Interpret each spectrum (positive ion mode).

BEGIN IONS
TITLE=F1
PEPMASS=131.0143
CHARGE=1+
101.0041 110 C4H5OS+ loss of CH2O
101.9945 40
103.0199 110 C4H7OS+ loss of CO
113.0037 999 C5H5OS+ loss of H2O
114.0056 113
114.0719 51
114.9475 49
115.0184 49
131.0142 931 precursor
END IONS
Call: Ion formula probably C5H7O2S+. Eluted at 15.3 min. CE 8.

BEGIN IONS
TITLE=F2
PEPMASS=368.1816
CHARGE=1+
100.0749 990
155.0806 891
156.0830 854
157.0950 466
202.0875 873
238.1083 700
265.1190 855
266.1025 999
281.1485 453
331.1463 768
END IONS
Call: Small ions: 100.0749 C5H10NO+. No formula scored well. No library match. Eluted at 15.3 min. CE 27.

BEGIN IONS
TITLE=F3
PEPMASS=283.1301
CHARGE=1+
100.0749 471 C5H10NO+
102.0538 460 C4H8NO2+
121.0299 380 C4H9O2S+
135.0083 610
145.0944 336
176.0717 407 C7H14NO2S+
202.0862 280
238.1081 351 C9H20NO4S+ loss of CH3NO
247.1092 999 C10H19N2O3S+ loss of 2 H2O
266.1029 739 C10H20NO5S+ loss of NH3
END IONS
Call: Ion C10H23N2O5S+, likely [M+H]+ of C10H22N2O5S; structure open. Eluted at 15.3 min. CE 20.

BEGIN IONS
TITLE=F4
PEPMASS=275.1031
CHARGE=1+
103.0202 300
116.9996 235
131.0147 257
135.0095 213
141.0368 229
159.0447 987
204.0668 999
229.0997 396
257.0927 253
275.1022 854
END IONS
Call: Precursor loses H2O to 257.0927. No formula scored well. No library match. Eluted at 15.4 min. CE 20.

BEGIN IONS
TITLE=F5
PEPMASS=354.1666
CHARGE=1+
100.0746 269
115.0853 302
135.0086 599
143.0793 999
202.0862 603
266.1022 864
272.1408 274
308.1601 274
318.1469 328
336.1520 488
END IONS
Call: Precursor loses CH2O2 to 308.1601. Small ions: 115.0853 C5H11N2O+, 100.0746 C5H10NO+. No formula scored well. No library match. Eluted at 15.4 min. CE 26.

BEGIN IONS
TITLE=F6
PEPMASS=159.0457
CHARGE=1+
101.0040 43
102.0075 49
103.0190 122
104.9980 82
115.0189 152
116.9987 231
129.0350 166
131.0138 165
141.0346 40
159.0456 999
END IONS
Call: Precursor loses H2O to 141.0346, C2H4 to 131.0138, CH2O to 129.0350, C3H6 to 116.9987. No formula scored well. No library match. Eluted at 15.4 min. CE 10.

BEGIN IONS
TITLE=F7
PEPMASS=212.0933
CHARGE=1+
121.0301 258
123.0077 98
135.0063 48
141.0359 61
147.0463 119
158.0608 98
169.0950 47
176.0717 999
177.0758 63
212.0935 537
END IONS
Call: Precursor loses 2 H2O to 176.0717, C3H9NO2 to 121.0301. Formula candidates: C7H18NO4S+ (score 0.75, explains 46%). If right, neutral C7H17NO4S, [M+H]+. Under C7H18NO4S+: fragment formulas: 176.0717 C7H14NO2S+, 158.0608 C7H12NOS+, 147.0463 C6H11O2S+, 141.0359 C7H9OS+, 121.0301 C4H9O2S+. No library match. Eluted at 15.5 min. CE 14.5.

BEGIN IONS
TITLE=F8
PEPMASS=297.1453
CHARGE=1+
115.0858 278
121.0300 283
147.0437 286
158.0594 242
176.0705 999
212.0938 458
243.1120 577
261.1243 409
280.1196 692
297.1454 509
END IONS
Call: Precursor loses 2 H2O to 261.1243. Small ions: 115.0858 C5H11N2O+. No formula scored well. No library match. Eluted at 15.5 min. CE 21.

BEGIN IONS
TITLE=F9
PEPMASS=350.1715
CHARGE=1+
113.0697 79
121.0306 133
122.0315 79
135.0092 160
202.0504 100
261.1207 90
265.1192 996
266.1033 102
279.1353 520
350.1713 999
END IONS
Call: Reads as iron adduct ion (FeC15H34O5+). Eluted at 15.5 min. CE 26.

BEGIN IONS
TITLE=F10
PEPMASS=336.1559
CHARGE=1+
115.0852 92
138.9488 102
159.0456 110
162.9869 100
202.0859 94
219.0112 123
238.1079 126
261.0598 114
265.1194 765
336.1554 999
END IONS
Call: Small ions: 115.0852 C5H11N2O+. Formula candidates: C13H26N3O5S+ (score 0.18, explains 48%). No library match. Eluted at 15.5 min. CE 24.

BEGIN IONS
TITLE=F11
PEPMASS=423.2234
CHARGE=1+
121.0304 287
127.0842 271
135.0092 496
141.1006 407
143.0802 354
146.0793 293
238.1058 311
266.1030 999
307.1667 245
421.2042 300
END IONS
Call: Small ions: 146.0793 C6H12NO3+, 143.0802 C6H11N2O2+, 141.1006 C7H13N2O+. No formula scored well. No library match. Eluted at 15.5 min. CE 31.

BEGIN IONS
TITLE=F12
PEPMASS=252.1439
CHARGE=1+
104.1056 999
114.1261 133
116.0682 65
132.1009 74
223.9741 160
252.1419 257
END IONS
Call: Small ions: 132.1009 C6H14NO2+, 114.1261 C7H16N+, 104.1056 C5H14NO+. Possible markers: 104.1056 (choline). No formula scored well. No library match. Eluted at 15.5 min. CE 18.

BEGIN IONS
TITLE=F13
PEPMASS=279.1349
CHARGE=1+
100.0748 31 C5H10NO+
110.0824 22
135.0091 80 C4H7O3S+
141.0992 25
149.0217 244 C8H5O3+
182.9539 23
202.0863 67
243.1145 26 C11H19N2O2S+ loss of 2 H2O
261.1222 91
279.1338 999 precursor
END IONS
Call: Ion formula probably C11H23N2O4S+. The call may need more than this one scan. Eluted at 15.5 min. CE 20.

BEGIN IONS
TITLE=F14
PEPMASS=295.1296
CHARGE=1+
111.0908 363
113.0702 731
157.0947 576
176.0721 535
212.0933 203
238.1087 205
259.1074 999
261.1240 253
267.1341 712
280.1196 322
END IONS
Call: Precursor loses CO to 267.1341, 2 H2O to 259.1074. Small ions: 113.0702 C5H9N2O+, 111.0908 C6H11N2+. No formula scored well. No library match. Eluted at 15.6 min. CE 21.

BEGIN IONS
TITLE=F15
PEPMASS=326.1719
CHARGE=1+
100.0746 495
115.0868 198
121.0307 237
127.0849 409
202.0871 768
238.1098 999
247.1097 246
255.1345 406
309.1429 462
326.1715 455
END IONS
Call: Small ions: 127.0849 C6H11N2O+, 100.0746 C5H10NO+. No formula scored well. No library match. Eluted at 15.6 min. CE 24.

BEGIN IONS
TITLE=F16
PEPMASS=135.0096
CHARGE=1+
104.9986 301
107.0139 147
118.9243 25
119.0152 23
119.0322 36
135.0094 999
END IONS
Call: Precursor loses CO to 107.0139, CH2O to 104.9986. No formula scored well. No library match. Eluted at 15.6 min. CE 8.

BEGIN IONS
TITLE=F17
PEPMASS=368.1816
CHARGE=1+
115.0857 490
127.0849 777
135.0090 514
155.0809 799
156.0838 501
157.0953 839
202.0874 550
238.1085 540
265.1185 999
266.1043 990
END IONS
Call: Small ions: 157.0953 C7H13N2O2+, 127.0849 C6H11N2O+, 115.0857 C5H11N2O+. Formula candidates: C16H27N5O3P+ (score 0.09, explains 64%). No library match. Eluted at 15.6 min. CE 27.

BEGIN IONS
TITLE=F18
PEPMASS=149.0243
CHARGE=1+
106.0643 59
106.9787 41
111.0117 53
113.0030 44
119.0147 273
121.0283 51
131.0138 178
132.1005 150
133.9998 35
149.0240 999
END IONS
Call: Precursor loses H2O to 131.0138, CO to 121.0283, CH2O to 119.0147, 2 H2O to 113.0030. No formula scored well. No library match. Eluted at 15.7 min. CE 9.

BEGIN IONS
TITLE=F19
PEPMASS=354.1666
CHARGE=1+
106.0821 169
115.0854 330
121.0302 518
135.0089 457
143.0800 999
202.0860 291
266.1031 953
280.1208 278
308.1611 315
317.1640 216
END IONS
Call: Precursor loses CH2O2 to 308.1611. Small ions: 143.0800 C6H11N2O2+, 115.0854 C5H11N2O+. Formula candidates: C13H28N3O6S+ (score 0.11, explains 49%). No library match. Eluted at 15.7 min. CE 26.

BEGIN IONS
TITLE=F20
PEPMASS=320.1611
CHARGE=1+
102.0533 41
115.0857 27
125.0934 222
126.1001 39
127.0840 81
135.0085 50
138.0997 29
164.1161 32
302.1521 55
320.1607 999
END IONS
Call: Small ions: 164.1161 C9H14N3+, 115.0857 C5H11N2O+. No formula scored well. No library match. Eluted at 15.7 min. CE 23.

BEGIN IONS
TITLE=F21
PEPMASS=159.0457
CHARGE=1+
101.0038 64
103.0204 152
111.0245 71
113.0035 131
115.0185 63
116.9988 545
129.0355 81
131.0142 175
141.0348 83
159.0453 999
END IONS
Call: Precursor loses H2O to 141.0348, C2H4 to 131.0142, C3H6 to 116.9988, C2H6O to 113.0035. No formula scored well. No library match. Eluted at 15.8 min. CE 10.

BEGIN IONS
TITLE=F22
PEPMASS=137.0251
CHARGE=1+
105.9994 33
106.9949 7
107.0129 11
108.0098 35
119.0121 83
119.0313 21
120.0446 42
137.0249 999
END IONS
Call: Ion formula probably C4H9O3S+. This scan alone may not settle the call. Eluted at 15.8 min. CE 8.5.

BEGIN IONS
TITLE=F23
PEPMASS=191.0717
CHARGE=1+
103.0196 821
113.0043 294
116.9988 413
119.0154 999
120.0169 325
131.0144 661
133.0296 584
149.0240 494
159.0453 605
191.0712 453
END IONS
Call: Precursor loses CH4O to 159.0453, C3H6 to 149.0240. No formula scored well. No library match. Eluted at 15.8 min. CE 13.

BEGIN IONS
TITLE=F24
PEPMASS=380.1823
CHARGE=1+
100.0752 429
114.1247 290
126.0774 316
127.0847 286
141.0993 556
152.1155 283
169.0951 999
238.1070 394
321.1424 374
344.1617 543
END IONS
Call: Precursor loses 2 H2O to 344.1617. Small ions: 169.0951 C8H13N2O2+. No formula scored well. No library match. Eluted at 15.8 min. CE 28.

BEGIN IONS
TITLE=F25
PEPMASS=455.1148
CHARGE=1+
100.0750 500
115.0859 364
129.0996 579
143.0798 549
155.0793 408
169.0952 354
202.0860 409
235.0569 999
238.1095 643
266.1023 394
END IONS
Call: Small ions: 169.0952 C8H13N2O2+, 143.0798 C6H11N2O2+, 100.0750 C5H10NO+. No formula scored well. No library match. Eluted at 15.8 min. CE 34.

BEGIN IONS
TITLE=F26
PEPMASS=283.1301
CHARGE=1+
102.0533 489 C4H8NO2+
121.0286 299
135.0089 368 C4H7O3S+
145.0965 314 C6H13N2O2+
176.0726 278 C7H14NO2S+
202.0870 250 C9H16NO2S+ loss of CH7NO3
247.1084 999 C10H19N2O3S+ loss of 2 H2O
265.1199 272 C10H21N2O4S+ loss of H2O
266.1021 822 C10H20NO5S+ loss of NH3
283.1305 257 precursor
END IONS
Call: Ion C10H23N2O5S+, likely [M+H]+ of C10H22N2O5S; structure open. Eluted at 15.8 min. CE 20.

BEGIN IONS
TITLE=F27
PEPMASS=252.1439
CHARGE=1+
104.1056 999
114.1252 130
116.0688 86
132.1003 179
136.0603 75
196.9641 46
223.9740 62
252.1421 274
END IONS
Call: Small ions: 136.0603 C5H6N5+, 132.1003 C6H14NO2+, 104.1056 C5H14NO+. Possible markers: 104.1056 (choline). No formula scored well. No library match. Eluted at 15.9 min. CE 18.

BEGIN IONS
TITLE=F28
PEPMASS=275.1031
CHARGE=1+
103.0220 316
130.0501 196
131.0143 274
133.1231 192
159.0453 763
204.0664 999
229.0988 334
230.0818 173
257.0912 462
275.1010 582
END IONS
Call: Precursor loses H2O to 257.0912, CH3NO to 230.0818. No formula scored well. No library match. Eluted at 15.9 min. CE 20.

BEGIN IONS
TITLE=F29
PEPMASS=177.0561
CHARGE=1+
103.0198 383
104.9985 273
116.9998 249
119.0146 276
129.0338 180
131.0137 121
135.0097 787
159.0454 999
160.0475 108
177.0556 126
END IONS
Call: Reads as aluminium adduct ion (AlC5H12NO4+). Eluted at 16.0 min. CE 11.7.

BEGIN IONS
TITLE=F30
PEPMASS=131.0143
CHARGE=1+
101.0042 79 C4H5OS+ loss of CH2O
103.0192 102 C4H7OS+ loss of CO
113.0038 451 C5H5OS+ loss of H2O
114.0048 56
131.0140 999 precursor
END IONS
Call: Ion formula probably C5H7O2S+. Eluted at 16.0 min. CE 8.

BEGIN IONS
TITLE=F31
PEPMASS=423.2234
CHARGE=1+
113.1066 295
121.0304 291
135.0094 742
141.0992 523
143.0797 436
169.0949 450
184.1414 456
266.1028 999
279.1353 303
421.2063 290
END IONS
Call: Small ions: 169.0949 C8H13N2O2+, 143.0797 C6H11N2O2+, 113.1066 C6H13N2+. No formula scored well. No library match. Eluted at 16.0 min. CE 31.

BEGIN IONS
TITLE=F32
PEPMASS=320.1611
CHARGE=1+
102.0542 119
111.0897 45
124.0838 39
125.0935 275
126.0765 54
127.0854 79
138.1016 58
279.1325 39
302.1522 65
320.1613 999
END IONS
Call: Small ions: 138.1016 C7H12N3+, 127.0854 C6H11N2O+, 102.0542 C4H8NO2+. Formula candidates: C13H26N3O4S+ (score 0.48, explains 45%). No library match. Eluted at 16.1 min. CE 23.

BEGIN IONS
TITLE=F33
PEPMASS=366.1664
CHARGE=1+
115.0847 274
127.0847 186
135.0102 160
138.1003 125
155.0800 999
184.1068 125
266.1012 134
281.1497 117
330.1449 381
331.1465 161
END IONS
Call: Precursor loses 2 H2O to 330.1449. Small ions: 155.0800 C7H11N2O2+. No formula scored well. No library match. Eluted at 16.1 min. CE 27.

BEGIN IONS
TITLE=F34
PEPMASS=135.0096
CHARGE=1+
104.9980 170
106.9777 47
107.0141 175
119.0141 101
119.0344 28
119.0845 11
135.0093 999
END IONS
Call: Precursor loses CO to 107.0141, C2H4 to 106.9777, CH2O to 104.9980. No formula scored well. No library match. Eluted at 16.1 min. CE 8.

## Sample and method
Source: Homo sapiens
Acquired on: Agilent 6550 QTOF
Sample metadata: material: follicular fluid; method: HILIC positive mode; fertility status: Control; sample source: Follicular fluid
Dataset: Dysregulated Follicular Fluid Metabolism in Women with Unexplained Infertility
